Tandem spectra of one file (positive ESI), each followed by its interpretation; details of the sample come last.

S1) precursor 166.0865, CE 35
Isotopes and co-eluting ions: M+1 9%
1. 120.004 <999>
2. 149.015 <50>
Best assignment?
Composition C9H12NO2+; not identified further. A better scan would help confirm this. Much of the strong signal is not assigned to this ion. It comes off at 15.3 min.

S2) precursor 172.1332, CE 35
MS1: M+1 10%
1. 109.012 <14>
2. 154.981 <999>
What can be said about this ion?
Best ion formula, uncertain: C9H18NO2+. A better scan would help confirm this. Much of the strong signal is not assigned to this ion. It comes off at 23.8 min.

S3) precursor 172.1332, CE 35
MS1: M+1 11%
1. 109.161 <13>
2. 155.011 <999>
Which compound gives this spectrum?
Best ion formula, uncertain: C9H18NO2+. A better scan would help confirm this. Much of the strong signal is not assigned to this ion. It comes off at 23.8 min.

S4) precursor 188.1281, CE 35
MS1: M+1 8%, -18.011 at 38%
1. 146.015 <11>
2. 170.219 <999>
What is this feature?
Best ion formula, uncertain: C9H18NO3+. A better scan would help confirm this. Much of the strong signal is not assigned to this ion. It comes off at 21.9 min.

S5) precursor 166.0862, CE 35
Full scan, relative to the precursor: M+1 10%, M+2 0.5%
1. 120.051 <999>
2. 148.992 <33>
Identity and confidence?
Composition C9H12NO2+; not identified further. A better scan would help confirm this. Much of the strong signal is not assigned to this ion. It comes off at 15.2 min.

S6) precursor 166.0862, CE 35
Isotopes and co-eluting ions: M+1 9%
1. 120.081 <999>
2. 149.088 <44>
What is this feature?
Best ion formula, uncertain: C9H12NO2+. A better scan would help confirm this. Confidence 0.83. It comes off at 15.2 min.
Possible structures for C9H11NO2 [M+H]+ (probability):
- Phenylalanine, NC(Cc1ccccc1)C(=O)O 0.38
- not listed 0.62
Peak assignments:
- 120.081 = C8H10N+ (CH2O2 lost)

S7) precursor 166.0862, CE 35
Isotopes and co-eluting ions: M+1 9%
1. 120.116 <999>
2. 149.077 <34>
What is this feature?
Best ion formula, uncertain: C9H12NO2+. A better scan would help confirm this. Much of the strong signal is not assigned to this ion. It comes off at 15.2 min.

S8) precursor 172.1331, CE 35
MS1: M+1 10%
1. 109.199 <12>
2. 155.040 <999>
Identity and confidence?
Best ion formula, uncertain: C9H18NO2+. A better scan would help confirm this. Much of the strong signal is not assigned to this ion. It comes off at 23.8 min.

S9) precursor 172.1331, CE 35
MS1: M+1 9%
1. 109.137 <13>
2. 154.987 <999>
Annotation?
Best ion formula, uncertain: C9H18NO2+. A better scan would help confirm this. Much of the strong signal is not assigned to this ion. It comes off at 23.7 min.

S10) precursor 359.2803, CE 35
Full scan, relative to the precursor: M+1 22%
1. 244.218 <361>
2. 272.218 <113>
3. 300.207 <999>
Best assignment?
Best ion formula, uncertain: C21H35N4O+. A better scan would help confirm this. Confidence 0.70. It comes off at 16.3 min.
Possible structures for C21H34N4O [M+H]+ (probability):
- CC(=NN)C1(O)CCC2C3CCC4=CC(=NN)CCC4(C)C3CCC21C 0.30
- not listed 0.70
Peak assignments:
- 300.207 = C18H26N3O+ (C3H9N lost)

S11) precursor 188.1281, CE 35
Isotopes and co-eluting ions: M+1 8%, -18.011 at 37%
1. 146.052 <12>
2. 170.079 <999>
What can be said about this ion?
Best ion formula, uncertain: C9H18NO3+. A better scan would help confirm this. Much of the strong signal is not assigned to this ion. It comes off at 21.9 min.

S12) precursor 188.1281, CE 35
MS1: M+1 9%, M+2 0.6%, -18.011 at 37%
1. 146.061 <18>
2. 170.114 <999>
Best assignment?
Best ion formula, uncertain: C9H18NO3+. A better scan would help confirm this. It comes off at 22.0 min.

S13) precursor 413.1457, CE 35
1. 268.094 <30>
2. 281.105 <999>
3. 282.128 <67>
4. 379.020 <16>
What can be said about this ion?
Reads as siloxane background ion. A better scan would help confirm this. Confidence 0.91. It comes off at 16.8 min.

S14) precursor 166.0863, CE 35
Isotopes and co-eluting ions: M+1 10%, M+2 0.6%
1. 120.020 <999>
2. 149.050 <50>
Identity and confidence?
Composition C9H12NO2+; not identified further. A better scan would help confirm this. Confidence 0.98. It comes off at 15.3 min.

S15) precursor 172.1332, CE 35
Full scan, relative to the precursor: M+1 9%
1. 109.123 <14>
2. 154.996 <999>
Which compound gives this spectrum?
Best ion formula, uncertain: C9H18NO2+. Much of the strong signal is not assigned to this ion. It comes off at 23.7 min.

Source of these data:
Listed for the study as a whole: Physcomitrium patens, blank sample
Mass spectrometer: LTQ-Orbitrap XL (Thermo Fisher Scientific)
This injection: treatment: 34S treatment; organism: Physcomitrium patens; strain: Gransden; tissue: gametophore
Title: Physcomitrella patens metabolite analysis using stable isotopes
